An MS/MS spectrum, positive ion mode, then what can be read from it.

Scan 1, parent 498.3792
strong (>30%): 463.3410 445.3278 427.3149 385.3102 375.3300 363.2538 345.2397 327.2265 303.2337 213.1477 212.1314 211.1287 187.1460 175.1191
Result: Best ion formula, uncertain: C28H52NO6+. Some main peaks are unassigned, so the spectrum may be mixed.

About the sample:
Sample origin: Homo sapiens
Mass spectrometer: 6545 Q-TOF LC/MS
Title: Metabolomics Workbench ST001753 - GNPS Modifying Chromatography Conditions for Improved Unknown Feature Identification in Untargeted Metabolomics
